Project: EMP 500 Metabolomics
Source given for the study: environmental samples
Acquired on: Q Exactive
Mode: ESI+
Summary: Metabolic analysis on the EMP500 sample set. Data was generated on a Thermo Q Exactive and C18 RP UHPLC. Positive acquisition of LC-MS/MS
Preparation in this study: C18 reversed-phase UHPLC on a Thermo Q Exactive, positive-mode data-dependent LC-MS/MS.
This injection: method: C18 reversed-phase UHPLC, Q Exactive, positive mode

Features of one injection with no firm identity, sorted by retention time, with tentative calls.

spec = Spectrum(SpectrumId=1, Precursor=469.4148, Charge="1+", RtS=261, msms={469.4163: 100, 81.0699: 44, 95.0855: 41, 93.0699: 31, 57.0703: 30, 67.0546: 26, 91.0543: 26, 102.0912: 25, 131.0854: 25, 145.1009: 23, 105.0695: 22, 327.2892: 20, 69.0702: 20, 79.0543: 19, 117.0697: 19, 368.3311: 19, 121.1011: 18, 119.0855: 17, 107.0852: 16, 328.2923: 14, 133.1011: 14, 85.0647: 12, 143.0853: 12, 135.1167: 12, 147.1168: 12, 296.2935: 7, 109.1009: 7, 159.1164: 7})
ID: Formula candidates: C31H53N2O+ (91% of fragment height). Top candidate: [M+H]+ of C31H52N2O. Under C31H53N2O+: main product ions: 368.3311 C26H42N+, 296.2935 C19H38NO+, 159.1164 C12H15+, 147.1168 C11H15+, 145.1009 C11H13+, 143.0853 C11H11+, 135.1167 C10H15+, 133.1011 C10H13+, 131.0854 C10H11+, 121.1011 C9H13+, 119.0855 C9H11+, 117.0697 C9H9+, 109.1009 C8H13+, 107.0852 C8H11+, 105.0695 C8H9+, 102.0912 C5H12NO+, 95.0855 C7H11+, 93.0699 C7H9+, 91.0543 C7H7+, 85.0647 C5H9O+, 81.0699 C6H9+, 79.0543 C6H7+, 69.0702 C5H9+, 67.0546 C5H7+, 57.0703 C4H9+. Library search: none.

spec = Spectrum(SpectrumId=2, Precursor=341.2474, Charge="1+", RtS=263, msms={95.0855: (100, "C7H11+"), 81.0700: (92, "C6H9+"), 97.1012: (90, "C7H13+"), 83.0856: (72, "C6H11+"), 69.0702: (67, "C5H9+"), 109.1012: (67, "C8H13+"), 67.0546: (51, "C5H7+"), 111.1168: (37, "C8H15+"), 75.0443: (32, "C3H7O2+"), 341.2473: (32, "C23H33O2+ precursor"), 55.0547: (31, "C4H7+"), 57.0340: (31, "C3H5O+"), 123.1168: (30, "C9H15+"), 57.0703: (21, "C4H9+"), 129.0699: (18, "C10H9+"), 93.0546: 17, 137.1325: (17, "C10H17+"), 143.0854: (16, "C11H11+"), 157.1012: (16, "C12H13+"), 71.0858: (16, "C5H11+"), 93.0698: (16, "C7H9+"), 105.0698: (15, "C8H9+"), 91.0541: (15, "C7H7+"), 171.1168: (14, "C13H15+"), 79.0544: (14, "C6H7+"), 131.0855: (13, "C10H11+"), 117.0698: (12, "C9H9+"), 257.1030: 12})
ID: C23H33O2+; most likely C23H32O2 as [M+H]+. No structure assigned. Likely class: Steroids and steroid derivatives. A better scan would help confirm this.
Structure candidates for C23H32O2 [M+H]+, most likely first: CC(=O)C(C)C1CCC2C3CCC4=CC(=O)C=CC4(C)C3CCC12C (in silico) 0.08 | CCCC(=O)C1CCC2C3CCC4=CC(=O)C=CC4(C)C3CCC12C 0.03 | not listed 0.89

spec = Spectrum(SpectrumId=3, Precursor=431.2766, Charge="1+", RtS=264, msms={431.2744: (100, "C24H40NaO5+ precursor"), 89.0597: 13, 95.0855: (10, "C7H11+"), 413.2382: 10, 104.9679: 8, 69.0701: (8, "C5H9+"), 81.0699: (8, "C6H9+"), 133.0859: 7, 122.9785: 6, 55.0547: (6, "C4H7+"), 67.0545: (6, "C5H7+"), 83.0857: (5, "C6H11+"), 126.0311: (4, "C6H6O3+•"), 109.1013: (4, "C8H13+"), 93.0700: (4, "C7H9+"), 91.0541: (3, "C7H7+"), 87.0441: (3, "C4H7O2+"), 121.1011: (3, "C9H13+"), 79.0544: (3, "C6H7+"), 359.3422: 2, 414.2430: 2, 105.0697: (2, "C8H9+"), 76.0759: 2, 107.0854: (2, "C8H11+"), 177.1121: 1, 123.1166: (1, "C9H15+"), 97.1012: (1, "C7H13+"), 119.0855: (1, "C9H11+")})
ID: C24H40NaO5+; most likely C24H40O5 as [M+Na]+. No structure assigned.

spec = Spectrum(SpectrumId=4, Precursor=311.2357, Charge="1+", RtS=265, msms={89.0597: 100, 73.0286: 82, 293.2253: (50, "C22H29+ loss of H2O"), 133.0860: 44, 141.1273: (41, "C9H17O+"), 181.1011: (35, "C14H13+"), 311.2362: (33, "C22H31O+ precursor"), 223.1482: (29, "C17H19+ loss of C5H12O"), 209.1325: (23, "C16H17+"), 81.0700: (19, "C6H9+"), 71.0858: (17, "C5H11+"), 197.1322: (17, "C15H17+"), 67.0545: (13, "C5H7+"), 183.1165: (12, "C14H15+"), 99.0805: (12, "C6H11O+"), 143.0853: (11, "C11H11+"), 211.1478: (10, "C16H19+"), 195.1177: (10, "C15H15+"), 239.1487: 9, 177.1123: 9, 213.1641: (8, "C16H21+ loss of C6H10O"), 95.0855: (8, "C7H11+"), 93.0697: (8, "C7H9+"), 69.0701: (7, "C5H9+"), 79.0544: (7, "C6H7+"), 283.1745: 7, 129.0699: (7, "C10H9+"), 57.0702: (6, "C4H9+")})
ID: The ion is C22H31O+. A better scan would help confirm this.

spec = Spectrum(SpectrumId=5, Precursor=247.1686, Charge="1+", RtS=265, msms={247.1691: (100, "C16H23O2+ precursor"), 124.0869: 87, 91.0542: (53, "C7H7+"), 119.0855: (43, "C9H11+"), 131.0854: (40, "C10H11+"), 133.1011: (32, "C10H13+"), 135.0803: (31, "C9H11O+"), 145.1012: (27, "C11H13+"), 229.1587: (27, "C16H21O+ loss of H2O"), 105.0699: (25, "C8H9+"), 81.0699: (24, "C6H9+"), 67.0545: (24, "C5H7+"), 95.0855: (22, "C7H11+"), 211.1480: (21, "C16H19+ loss of 2 H2O"), 117.0697: (19, "C9H9+"), 79.0543: (18, "C6H7+"), 93.0699: (17, "C7H9+"), 107.0854: (16, "C8H11+"), 83.0857: (14, "C6H11+"), 121.1009: (13, "C9H13+"), 169.1010: (12, "C13H13+ loss of C3H10O2"), 187.1475: (12, "C14H19+ loss of C2H4O2"), 129.0699: (10, "C10H9+"), 69.0701: (10, "C5H9+"), 149.0965: (10, "C10H13O+ loss of C6H10O"), 109.1011: (9, "C8H13+"), 135.1168: (9, "C10H15+"), 183.1171: (8, "C14H15+ loss of C2H8O2")})
ID: The ion is C16H23O2+.

spec = Spectrum(SpectrumId=6, Precursor=518.3597, Charge="1+", RtS=266, msms={104.1069: (100, "C5H14NO+"), 86.0964: (28, "C5H12N+"), 184.0732: (27, "C5H15NO4P+"), 518.3600: (25, "C27H53NO6P+ precursor"), 124.9997: (18, "C2H6O4P+"), 240.0993: (9, "C8H19NO5P+"), 181.0260: (8, "C5H10O5P+"), 60.0812: (6, "C3H10N+"), 116.1070: (5, "C6H14NO+")})
ID: A weak lead: LPC O-19:3, C27H52NO6P, [M+H]+.

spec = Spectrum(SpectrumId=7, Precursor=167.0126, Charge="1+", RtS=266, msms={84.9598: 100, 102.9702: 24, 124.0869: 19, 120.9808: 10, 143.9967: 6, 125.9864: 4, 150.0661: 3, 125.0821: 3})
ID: Probably not a sample metabolite as such: calcium adduct ion, CaC5H7N2O2+.

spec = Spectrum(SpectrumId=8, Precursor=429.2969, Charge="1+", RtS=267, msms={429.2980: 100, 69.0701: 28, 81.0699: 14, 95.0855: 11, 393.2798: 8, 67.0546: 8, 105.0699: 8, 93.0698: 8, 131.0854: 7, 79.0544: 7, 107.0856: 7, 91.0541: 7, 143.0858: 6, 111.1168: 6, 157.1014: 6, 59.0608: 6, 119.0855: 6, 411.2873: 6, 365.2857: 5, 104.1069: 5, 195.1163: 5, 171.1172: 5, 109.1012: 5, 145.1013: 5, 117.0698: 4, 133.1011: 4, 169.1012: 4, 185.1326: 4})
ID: Mass differences fit H2O to 411.2873. Formula candidates: C23H37N6O2+ (91% of fragment height); C22H41N2O6+ (86% of fragment height). Top candidate: [M+H]+ of C23H36N6O2. Under C23H37N6O2+: fragment formulas: 411.2873 C23H35N6O+, 195.1163 C15H15+, 185.1326 C14H17+, 171.1172 C13H15+, 169.1012 C13H13+, 157.1014 C12H13+, 145.1013 C11H13+, 143.0858 C11H11+, 133.1011 C10H13+, 131.0854 C10H11+, 119.0855 C9H11+, 117.0698 C9H9+, 111.1168 C8H15+, 109.1012 C8H13+, 107.0856 C8H11+, 105.0699 C8H9+, 104.1069 C5H14NO+, 95.0855 C7H11+, 93.0698 C7H9+, 91.0541 C7H7+, 81.0699 C6H9+, 79.0544 C6H7+, 69.0701 C5H9+, 67.0546 C5H7+, 59.0608 C2H7N2+. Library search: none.

spec = Spectrum(SpectrumId=9, Precursor=371.2200, Charge="1+", RtS=267, msms={371.2197: (100, "C21H32NaO4+ precursor"), 89.0597: 96, 133.0859: 51, 95.0855: (20, "C7H11+"), 81.0699: (19, "C6H9+"), 73.0287: (19, "C3H5O2+"), 67.0545: (14, "C5H7+"), 177.1125: 12, 69.0701: (12, "C5H9+"), 109.1012: (11, "C8H13+"), 93.0698: (11, "C7H9+"), 97.1014: (9, "C7H13+"), 105.0699: (9, "C8H9+"), 109.0647: (9, "C7H9O+"), 79.0544: (9, "C6H7+"), 327.2001: 8, 91.0542: (8, "C7H7+"), 121.1008: (8, "C9H13+"), 155.0704: (8, "C8H11O3+"), 83.0855: (8, "C6H11+"), 107.0855: (7, "C8H11+"), 305.2098: 7, 135.1169: (6, "C10H15+"), 119.0856: (6, "C9H11+"), 117.0697: (6, "C9H9+"), 55.0547: (5, "C4H7+"), 161.1326: (5, "C12H17+"), 87.0441: (5, "C4H7O2+")})
ID: Ion formula probably C21H32NaO4+. A better scan would help confirm this.
Structure candidates for C21H32O4 [M+Na]+, most likely first: [10]-Gingerdione, CCCCCCCCCC(=O)CC(=O)CCc1ccc(O)c(OC)c1 0.08 | 6-hydroxy-1-(4-hydroxy-3-methoxyphenyl)tetradec-4-en-3-one, CCCCCCCCC(O)C=CC(=O)CCc1ccc(O)c(OC)c1 0.03 | not listed 0.89

spec = Spectrum(SpectrumId=10, Precursor=295.2259, Charge="1+", RtS=268, msms={207.1743: (100, "C14H23O+ loss of C4H8O2"), 179.1430: (91, "C12H19O+"), 93.0699: (49, "C7H9+"), 277.2156: (42, "C18H29O2+ loss of H2O"), 121.1011: (42, "C9H13+"), 135.1167: (39, "C10H15+"), 107.0854: (38, "C8H11+"), 81.0700: (38, "C6H9+"), 71.0858: (38, "C5H11+"), 95.0855: (34, "C7H11+"), 99.0804: (33, "C6H11O+"), 67.0545: (28, "C5H7+"), 79.0544: (28, "C6H7+"), 133.1011: (16, "C10H13+"), 109.1011: (16, "C8H13+"), 119.0855: (15, "C9H11+"), 69.0701: (13, "C5H9+"), 151.1117: (13, "C10H15O+"), 161.1324: (12, "C12H17+"), 91.0541: (12, "C7H7+"), 149.1325: (12, "C11H17+"), 83.0856: (11, "C6H11+"), 105.0698: (10, "C8H9+"), 71.0493: (10, "C4H7O+"), 55.0546: (9, "C4H7+"), 147.1169: (9, "C11H15+"), 97.0648: (7, "C6H9O+"), 83.0493: (6, "C5H7O+")})
ID: A weak lead: FA 18:3;O, C18H30O3, [M+H]+.

spec = Spectrum(SpectrumId=11, Precursor=304.2988, Charge="1+", RtS=268, msms={304.2990: (100, "C21H38N+ precursor"), 91.0542: (52, "C7H7+"), 212.2372: (26, "C14H30N+ loss of C7H8"), 58.0655: (14, "C3H8N+"), 137.0596: 14, 81.0699: (3, "C6H9+"), 95.0853: (2, "C7H11+"), 67.0545: (2, "C5H7+"), 151.1115: 2, 133.1008: 2, 93.0696: 2, 92.0574: 2, 121.1012: 2, 79.0544: 2, 213.2404: 2, 69.0700: 2})
ID: Tentatively Benzododecinium, CCCCCCCCCCCC[N+](C)(C)Cc1ccccc1 or a related isomer (C21H38N, [M]+). Likely class: Benzene and substituted derivatives.
Structure candidates for C21H38N [M]+, most likely first: Benzododecinium, CCCCCCCCCCCC[N+](C)(C)Cc1ccccc1 0.67 | not listed 0.33

spec = Spectrum(SpectrumId=12, Precursor=407.2758, Charge="1+", RtS=270, msms={407.2766: (100, "C22H40NaO5+ precursor"), 375.2504: (55, "C21H36NaO4+ loss of CH4O"), 81.0700: (6, "C6H9+"), 377.2659: (6, "C21H38NaO4+ loss of CH2O"), 376.2548: 5, 123.1170: (5, "C9H15+"), 95.0854: (3, "C7H11+"), 131.0856: (2, "C10H11+"), 93.0699: 2, 67.0545: 2, 119.0856: 2, 145.1012: 2, 105.0697: 2, 91.0541: 2, 79.0544: 1, 133.1010: 1, 69.0701: 1, 185.1319: 1})
ID: Ion formula probably C22H40NaO5+.

spec = Spectrum(SpectrumId=13, Precursor=194.1200, Charge="1+", RtS=271, msms={194.1174: (100, "C11H16NO2+ precursor"), 135.0440: (54, "C8H7O2+ loss of C3H9N"), 89.0597: 25, 58.0655: (16, "C3H8N+"), 133.0859: 5, 87.0440: (4, "C4H7O2+"), 67.0545: (3, "C5H7+"), 119.0858: (3, "C9H11+ loss of C2H5NO2"), 93.0698: (2, "C7H9+"), 79.0544: 2, 91.0542: 2, 81.0699: 2, 107.0490: 2, 112.9666: 2, 136.0469: 2, 95.0492: 2, 133.1008: 1, 111.9681: 1, 95.0855: 1})
ID: C11H16NO2+; most likely C11H15NO2 as [M+H]+. No structure assigned.
Structure candidates for C11H15NO2 [M+H]+, most likely first: Butyl 4-aminobenzoate, CCCCOC(=O)c1ccc(N)cc1 0.20 | pentyl pyridine-4-carboxylate, CCCCCOC(=O)c1ccncc1 0.04 | not listed 0.76

spec = Spectrum(SpectrumId=14, Precursor=424.3419, Charge="1+", RtS=272, msms={81.0700: (100, "C6H9+"), 71.0859: (59, "C5H11+"), 95.0855: (58, "C7H11+"), 133.1008: (56, "C10H13+"), 91.0543: (44, "C7H7+"), 79.0544: (40, "C6H7+"), 131.0855: (38, "C10H11+"), 389.2061: 37, 117.0698: (37, "C9H9+"), 119.0854: (36, "C9H11+"), 107.0857: (34, "C8H11+"), 69.0703: (33, "C5H9+"), 93.0698: (33, "C7H9+"), 67.0546: (32, "C5H7+"), 105.0699: (31, "C8H9+"), 145.1013: (31, "C11H13+"), 83.0855: (30, "C6H11+"), 80.9481: 27, 121.1008: (27, "C9H13+"), 129.0698: (26, "C10H9+"), 157.1012: (25, "C12H13+"), 109.1012: (16, "C8H13+"), 123.1172: (14, "C9H15+"), 197.1321: (14, "C15H17+"), 161.0964: (14, "C11H13O+"), 169.1015: (14, "C13H13+"), 365.1772: 13, 55.0547: (13, "C4H7+")})
ID: Ion formula probably C25H46NO4+.

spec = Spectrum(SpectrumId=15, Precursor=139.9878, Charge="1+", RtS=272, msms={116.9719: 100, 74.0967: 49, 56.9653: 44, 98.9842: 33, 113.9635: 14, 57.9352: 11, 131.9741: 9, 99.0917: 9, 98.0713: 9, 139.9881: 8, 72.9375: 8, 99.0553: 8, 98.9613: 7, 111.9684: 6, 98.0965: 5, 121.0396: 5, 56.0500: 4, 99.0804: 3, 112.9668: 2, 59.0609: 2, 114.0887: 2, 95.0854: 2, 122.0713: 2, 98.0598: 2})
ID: Likely inorganic or metal-containing ion.

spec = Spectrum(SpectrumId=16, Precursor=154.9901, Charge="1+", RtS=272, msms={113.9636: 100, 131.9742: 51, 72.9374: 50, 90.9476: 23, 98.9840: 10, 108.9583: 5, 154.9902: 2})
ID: Likely inorganic or metal-containing ion.

spec = Spectrum(SpectrumId=17, Precursor=357.3003, Charge="1+", RtS=273, msms={71.0858: (100, "C5H11+"), 99.0804: (98, "C6H11O+"), 95.0855: (92, "C7H11+"), 81.0700: (77, "C6H9+"), 109.1011: (68, "C8H13+"), 67.0545: (49, "C5H7+"), 93.0698: (36, "C7H9+"), 121.1011: (31, "C9H13+"), 57.0339: (29, "C3H5O+"), 83.0856: (27, "C6H11+"), 69.0701: (26, "C5H9+"), 79.0543: (24, "C6H7+"), 135.1168: (22, "C10H15+"), 149.1327: (22, "C11H17+"), 107.0856: (21, "C8H11+"), 247.2418: (21, "C18H31+"), 127.1120: (20, "C8H15O+"), 123.1167: (19, "C9H15+"), 97.1012: (19, "C7H13+"), 91.0541: (17, "C7H7+"), 131.0855: (16, "C10H11+"), 55.0547: (16, "C4H7+"), 173.1171: (15, "C9H17O3+"), 117.0696: (14, "C9H9+"), 151.1115: (14, "C10H15O+"), 174.1210: 13, 163.1481: (13, "C12H19+"), 72.0891: 13})
ID: C21H41O4+; most likely C21H40O4 as [M+H]+. No structure assigned. Likely class: Glycerolipids.

spec = Spectrum(SpectrumId=18, Precursor=219.1743, Charge="1+", RtS=273, msms={219.1744: (100, "C15H23O+ precursor"), 141.0698: 19, 57.0703: (18, "C4H9+"), 183.1168: 16, 91.0542: (14, "C7H7+"), 117.0698: (10, "C9H9+"), 87.0441: 9, 105.0699: (8, "C8H9+"), 119.0854: (7, "C9H11+"), 163.1117: (5, "C11H15O+ loss of C4H8"), 131.0855: (5, "C10H11+ loss of C5H12O"), 159.1169: (5, "C12H15+ loss of C3H8O"), 67.0546: (5, "C5H7+"), 157.1013: (5, "C12H13+ loss of C3H10O"), 201.1272: 4, 203.1432: (3, "C14H19O+ loss of CH4"), 155.0853: 3, 129.0696: 3, 173.1324: (3, "C13H17+ loss of C2H6O"), 85.0650: (2, "C5H9O+"), 93.0700: (2, "C7H9+"), 145.1013: (2, "C11H13+ loss of C4H10O"), 135.0805: (2, "C9H11O+ loss of C6H12"), 81.0699: (2, "C6H9+"), 161.1326: (2, "C12H17+ loss of C3H6O"), 79.0543: (1, "C6H7+"), 184.1205: 1, 133.1004: (1, "C10H13+ loss of C5H10O")})
ID: C15H23O+; most likely C15H22O as [M+H]+. No structure assigned.
Structure candidates for C15H22O [M+H]+, most likely first: 3,5-Di-tert-butylbenzaldehyde, CC(C)(C)c1cc(C=O)cc(C(C)(C)C)c1 0.15 | not listed 0.85

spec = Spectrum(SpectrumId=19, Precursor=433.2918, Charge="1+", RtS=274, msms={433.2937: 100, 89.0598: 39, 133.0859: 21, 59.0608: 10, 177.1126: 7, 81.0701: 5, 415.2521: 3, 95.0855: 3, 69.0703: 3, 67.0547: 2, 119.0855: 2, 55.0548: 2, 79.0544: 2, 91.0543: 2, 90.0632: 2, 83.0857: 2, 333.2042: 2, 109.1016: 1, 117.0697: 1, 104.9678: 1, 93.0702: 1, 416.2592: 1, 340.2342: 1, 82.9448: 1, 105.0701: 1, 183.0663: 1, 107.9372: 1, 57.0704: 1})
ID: By mass alone: 133.0859 C6H13O3+, 119.0855 C9H11+, 95.0855 C7H11+, 89.0598 C4H9O2+, 81.0701 C6H9+, 69.0703 C5H9+, 67.0547 C5H7+, 59.0608 C2H7N2+. Often a marker: 133.0859 (polyethylene glycol unit), 89.0598 (polyethylene glycol unit); isomers are possible. Formula candidates: C24H42NaO5+ (82% of fragment height). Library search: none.
